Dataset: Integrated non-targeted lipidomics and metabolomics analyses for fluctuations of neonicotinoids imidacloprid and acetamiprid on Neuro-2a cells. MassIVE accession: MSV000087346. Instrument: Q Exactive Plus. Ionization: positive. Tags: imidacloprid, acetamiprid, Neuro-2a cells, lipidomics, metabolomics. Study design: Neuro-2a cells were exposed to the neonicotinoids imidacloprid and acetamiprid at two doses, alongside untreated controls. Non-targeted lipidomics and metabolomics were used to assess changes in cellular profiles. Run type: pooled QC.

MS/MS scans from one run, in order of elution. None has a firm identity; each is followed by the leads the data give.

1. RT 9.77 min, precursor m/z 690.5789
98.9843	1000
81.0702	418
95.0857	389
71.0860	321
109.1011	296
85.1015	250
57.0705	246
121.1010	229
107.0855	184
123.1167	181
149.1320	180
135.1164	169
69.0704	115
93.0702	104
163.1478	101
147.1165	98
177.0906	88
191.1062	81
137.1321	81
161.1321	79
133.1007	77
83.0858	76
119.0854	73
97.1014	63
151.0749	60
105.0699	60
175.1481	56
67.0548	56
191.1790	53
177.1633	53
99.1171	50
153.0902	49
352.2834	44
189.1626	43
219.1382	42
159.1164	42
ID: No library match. Formula: undetermined. Small ions: 163.1478 C12H19+, 161.1321 C12H17+, 149.1320 C11H17+, 147.1165 C11H15+, 137.1321 C10H17+, 135.1164 C10H15+, 133.1007 C10H13+, 119.0854 C9H11+, 109.1011 C8H13+, 107.0855 C8H11+, 105.0699 C8H9+, 99.1171 C7H15+, 97.1014 C7H13+, 95.0857 C7H11+, 93.0702 C7H9+, 85.1015 C6H13+, 83.0858 C6H11+, 81.0702 C6H9+, 71.0860 C5H11+, 69.0704 C5H9+.

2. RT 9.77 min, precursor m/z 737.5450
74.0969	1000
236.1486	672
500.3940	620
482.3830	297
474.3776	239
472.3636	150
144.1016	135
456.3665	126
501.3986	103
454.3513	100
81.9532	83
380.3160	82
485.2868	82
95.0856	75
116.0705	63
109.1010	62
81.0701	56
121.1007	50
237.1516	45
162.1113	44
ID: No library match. Formula: undetermined. Small ions: 144.1016 C7H14NO2+, 116.0705 C5H10NO2+, 109.1010 C8H13+, 95.0856 C7H11+, 81.0701 C6H9+, 74.0969 C4H12N+.

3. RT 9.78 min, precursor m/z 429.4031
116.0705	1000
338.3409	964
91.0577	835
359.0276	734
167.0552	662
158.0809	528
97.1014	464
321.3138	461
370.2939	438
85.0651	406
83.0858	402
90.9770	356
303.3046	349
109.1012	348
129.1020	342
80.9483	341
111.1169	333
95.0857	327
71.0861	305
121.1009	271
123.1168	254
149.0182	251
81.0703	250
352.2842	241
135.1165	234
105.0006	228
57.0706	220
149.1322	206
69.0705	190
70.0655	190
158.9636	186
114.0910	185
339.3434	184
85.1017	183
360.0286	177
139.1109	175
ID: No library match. Formula: undetermined. Precursor loses C3H9NO2 to 338.3409. Small ions: 158.0809 C7H12NO3+, 149.1322 C11H17+, 135.1165 C10H15+, 129.1020 C6H13N2O+, 116.0705 C5H10NO2+, 114.0910 C6H12NO+, 111.1169 C8H15+, 109.1012 C8H13+, 97.1014 C7H13+, 95.0857 C7H11+, 85.1017 C6H13+, 85.0651 C5H9O+, 83.0858 C6H11+, 81.0703 C6H9+, 71.0861 C5H11+, 70.0655 C4H8N+.

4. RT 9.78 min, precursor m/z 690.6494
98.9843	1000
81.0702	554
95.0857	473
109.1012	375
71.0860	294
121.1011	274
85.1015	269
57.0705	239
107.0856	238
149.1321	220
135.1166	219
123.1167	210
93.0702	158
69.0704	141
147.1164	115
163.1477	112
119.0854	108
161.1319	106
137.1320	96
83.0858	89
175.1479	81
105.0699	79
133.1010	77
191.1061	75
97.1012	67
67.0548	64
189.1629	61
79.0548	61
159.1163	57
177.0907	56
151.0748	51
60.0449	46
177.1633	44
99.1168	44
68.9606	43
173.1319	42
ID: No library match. Formula: undetermined. Small ions: 163.1477 C12H19+, 161.1319 C12H17+, 159.1163 C12H15+, 149.1321 C11H17+, 147.1164 C11H15+, 137.1320 C10H17+, 135.1166 C10H15+, 133.1010 C10H13+, 119.0854 C9H11+, 109.1012 C8H13+, 107.0856 C8H11+, 105.0699 C8H9+, 97.1012 C7H13+, 95.0857 C7H11+, 93.0702 C7H9+, 85.1015 C6H13+, 83.0858 C6H11+, 81.0702 C6H9+, 71.0860 C5H11+, 69.0704 C5H9+.

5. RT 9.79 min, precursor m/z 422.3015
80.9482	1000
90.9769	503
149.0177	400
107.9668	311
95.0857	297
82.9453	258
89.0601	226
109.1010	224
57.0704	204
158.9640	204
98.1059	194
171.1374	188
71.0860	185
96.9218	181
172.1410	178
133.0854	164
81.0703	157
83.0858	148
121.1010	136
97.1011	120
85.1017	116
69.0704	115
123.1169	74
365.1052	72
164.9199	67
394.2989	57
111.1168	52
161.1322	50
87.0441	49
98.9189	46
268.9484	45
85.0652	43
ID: Ion formula C23H45KNO3+; adduct and structure open. Another ion of the same compound would help confirm this. Some main peaks are unassigned, so the spectrum may be mixed.

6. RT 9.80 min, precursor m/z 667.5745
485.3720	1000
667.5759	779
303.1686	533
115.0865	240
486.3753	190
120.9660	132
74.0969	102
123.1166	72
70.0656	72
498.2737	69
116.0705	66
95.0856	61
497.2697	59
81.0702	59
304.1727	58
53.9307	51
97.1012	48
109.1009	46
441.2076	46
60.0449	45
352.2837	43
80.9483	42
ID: Ion C39H81NaO4P+, likely [M+Na]+ of C39H81O4P; structure open. Likely class: Organic phosphoric acids and derivatives. Another ion of the same compound would help confirm this.
Fragment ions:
  667.5759 = precursor
  485.3720 = C26H55NaO4P+
  303.1686 = C13H29NaO4P+
  109.1009 = C8H13+
  97.1012 = C7H13+
  95.0856 = C7H11+
  81.0702 = C6H9+

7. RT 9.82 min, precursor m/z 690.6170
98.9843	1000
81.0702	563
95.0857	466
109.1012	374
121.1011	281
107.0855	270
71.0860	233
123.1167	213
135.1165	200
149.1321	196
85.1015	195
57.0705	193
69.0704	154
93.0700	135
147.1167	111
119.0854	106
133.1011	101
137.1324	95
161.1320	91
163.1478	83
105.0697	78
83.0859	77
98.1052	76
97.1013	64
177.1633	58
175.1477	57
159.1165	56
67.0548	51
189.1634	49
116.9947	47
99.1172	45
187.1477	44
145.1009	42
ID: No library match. Formula: undetermined. Small ions: 163.1478 C12H19+, 161.1320 C12H17+, 159.1165 C12H15+, 149.1321 C11H17+, 147.1167 C11H15+, 137.1324 C10H17+, 135.1165 C10H15+, 133.1011 C10H13+, 119.0854 C9H11+, 109.1012 C8H13+, 107.0855 C8H11+, 105.0697 C8H9+, 97.1013 C7H13+, 95.0857 C7H11+, 93.0700 C7H9+, 85.1015 C6H13+, 83.0859 C6H11+, 81.0702 C6H9+, 71.0860 C5H11+, 69.0704 C5H9+.

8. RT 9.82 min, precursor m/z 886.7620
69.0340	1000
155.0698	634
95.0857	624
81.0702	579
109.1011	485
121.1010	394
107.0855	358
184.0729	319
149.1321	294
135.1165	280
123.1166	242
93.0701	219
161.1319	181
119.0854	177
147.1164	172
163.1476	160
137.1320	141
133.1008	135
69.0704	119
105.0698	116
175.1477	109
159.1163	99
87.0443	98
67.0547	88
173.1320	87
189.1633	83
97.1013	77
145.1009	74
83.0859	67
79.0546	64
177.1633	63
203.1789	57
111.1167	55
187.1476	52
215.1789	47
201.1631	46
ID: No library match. Formula: undetermined. Small ions: 173.1320 C13H17+, 163.1476 C12H19+, 161.1319 C12H17+, 159.1163 C12H15+, 155.0698 C8H11O3+, 149.1321 C11H17+, 147.1164 C11H15+, 145.1009 C11H13+, 137.1320 C10H17+, 135.1165 C10H15+, 133.1008 C10H13+, 119.0854 C9H11+, 111.1167 C8H15+, 109.1011 C8H13+, 107.0855 C8H11+, 105.0698 C8H9+, 97.1013 C7H13+, 95.0857 C7H11+, 93.0701 C7H9+, 87.0443 C4H7O2+, 83.0859 C6H11+, 81.0702 C6H9+, 79.0546 C6H7+, 69.0704 C5H9+, 69.0340 C4H5O+, 67.0547 C5H7+.

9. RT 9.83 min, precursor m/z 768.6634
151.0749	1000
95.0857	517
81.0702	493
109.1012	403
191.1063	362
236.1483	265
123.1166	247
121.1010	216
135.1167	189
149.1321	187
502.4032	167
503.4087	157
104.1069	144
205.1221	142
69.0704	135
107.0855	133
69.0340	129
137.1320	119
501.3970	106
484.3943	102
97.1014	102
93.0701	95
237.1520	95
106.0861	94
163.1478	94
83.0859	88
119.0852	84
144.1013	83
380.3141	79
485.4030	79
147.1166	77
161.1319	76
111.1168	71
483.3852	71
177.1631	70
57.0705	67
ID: Ion C53H86NO2+, likely [M+NH4]+ of C53H82O2; structure open.
Fragment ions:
  502.4032 = C35H52NO+
  501.3970 = C35H51NO+•
  484.3943 = C35H50N+
  205.1221 = C13H17O2+
  191.1063 = C12H15O2+
  177.1631 = C13H21+
  163.1478 = C12H19+
  161.1319 = C12H17+
  151.0749 = C9H11O2+
  149.1321 = C11H17+
  147.1166 = C11H15+
  137.1320 = C10H17+
  135.1167 = C10H15+
  119.0852 = C9H11+
  111.1168 = C8H15+
  109.1012 = C8H13+
  107.0855 = C8H11+
  97.1014 = C7H13+
  95.0857 = C7H11+
  93.0701 = C7H9+
  83.0859 = C6H11+
  81.0702 = C6H9+
  69.0704 = C5H9+
  69.0340 = C4H5O+
  57.0705 = C4H9+
Candidates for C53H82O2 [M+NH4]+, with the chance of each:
  plastochromanol 8, CC(C)=CCCC(C)=CCCC(C)=CCCC(C)=CCCC(C)=CCCC(C)=CCCC(C)=CCCC(C)=CCCC1(C)CCc2cc(O)c(C)c(C)c2O1: 0.25
  plastoquinol-9, CC(C)=CCCC(C)=CCCC(C)=CCCC(C)=CCCC(C)=CCCC(C)=CCCC(C)=CCCC(C)=CCCC(C)=CCc1cc(O)c(C)c(C)c1O: 0.22
  something else: 0.53

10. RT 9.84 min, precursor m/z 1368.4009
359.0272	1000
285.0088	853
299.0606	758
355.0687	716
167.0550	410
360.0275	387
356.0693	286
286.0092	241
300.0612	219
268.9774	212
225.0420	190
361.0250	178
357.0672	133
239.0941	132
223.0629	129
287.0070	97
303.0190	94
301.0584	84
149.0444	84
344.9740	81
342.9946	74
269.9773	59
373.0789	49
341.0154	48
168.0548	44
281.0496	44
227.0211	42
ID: Likely siloxane background ion.

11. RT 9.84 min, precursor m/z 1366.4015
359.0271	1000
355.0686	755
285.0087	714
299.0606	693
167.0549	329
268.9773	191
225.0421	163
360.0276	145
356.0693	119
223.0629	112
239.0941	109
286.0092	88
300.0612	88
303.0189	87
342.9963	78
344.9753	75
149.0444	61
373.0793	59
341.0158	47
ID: Likely siloxane background ion.

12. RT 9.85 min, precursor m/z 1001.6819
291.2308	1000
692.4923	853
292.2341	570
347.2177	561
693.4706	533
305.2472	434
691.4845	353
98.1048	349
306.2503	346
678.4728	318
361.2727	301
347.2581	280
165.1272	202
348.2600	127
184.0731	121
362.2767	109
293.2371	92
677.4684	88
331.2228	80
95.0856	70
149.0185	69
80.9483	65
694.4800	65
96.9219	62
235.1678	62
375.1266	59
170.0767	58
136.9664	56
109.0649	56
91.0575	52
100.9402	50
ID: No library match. Formula: undetermined. Small ions: 165.1272 C11H17O+, 109.0649 C7H9O+, 95.0856 C7H11+.

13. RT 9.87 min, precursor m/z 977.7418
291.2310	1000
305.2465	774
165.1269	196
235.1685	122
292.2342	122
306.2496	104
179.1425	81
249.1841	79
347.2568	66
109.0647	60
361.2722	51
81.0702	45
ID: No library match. Formula: undetermined. Small ions: 165.1269 C11H17O+, 109.0647 C7H9O+.

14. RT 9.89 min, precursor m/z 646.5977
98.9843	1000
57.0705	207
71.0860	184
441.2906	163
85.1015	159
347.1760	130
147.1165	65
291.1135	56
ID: Tentative composition C39H82O4P+. What was isolated is the M+1 isotope of that ion.

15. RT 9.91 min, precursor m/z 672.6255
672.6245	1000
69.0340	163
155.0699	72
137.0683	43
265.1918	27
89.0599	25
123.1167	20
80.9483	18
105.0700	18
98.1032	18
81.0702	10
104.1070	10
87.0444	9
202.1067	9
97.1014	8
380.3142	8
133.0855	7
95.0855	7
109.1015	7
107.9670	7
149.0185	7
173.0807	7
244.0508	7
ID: Tentative composition C42H83NNaO3+. Another ion of the same compound would help confirm this.
Fragment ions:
  672.6245 = precursor
  380.3142 = C21H43NNaO3+
  155.0699 = C8H11O3+
  109.1015 = C8H13+
  105.0700 = C8H9+
  104.1070 = C5H14NO+
  97.1014 = C7H13+
  95.0855 = C7H11+
  87.0444 = C4H7O2+
  81.0702 = C6H9+
  69.0340 = C4H5O+

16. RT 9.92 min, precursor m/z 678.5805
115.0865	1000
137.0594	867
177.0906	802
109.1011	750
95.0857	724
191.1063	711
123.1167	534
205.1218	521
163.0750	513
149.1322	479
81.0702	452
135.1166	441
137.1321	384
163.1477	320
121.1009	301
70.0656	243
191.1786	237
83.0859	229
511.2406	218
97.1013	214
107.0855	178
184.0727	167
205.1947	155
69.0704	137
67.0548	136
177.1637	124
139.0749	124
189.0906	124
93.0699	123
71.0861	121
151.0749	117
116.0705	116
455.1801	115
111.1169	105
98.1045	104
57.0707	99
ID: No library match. Formula: undetermined. Small ions: 163.1477 C12H19+, 149.1322 C11H17+, 137.1321 C10H17+, 135.1166 C10H15+, 116.0705 C5H10NO2+, 115.0865 C5H11N2O+, 111.1169 C8H15+, 109.1011 C8H13+, 107.0855 C8H11+, 97.1013 C7H13+, 95.0857 C7H11+, 93.0699 C7H9+, 83.0859 C6H11+, 81.0702 C6H9+, 71.0861 C5H11+, 70.0656 C4H8N+, 69.0704 C5H9+.
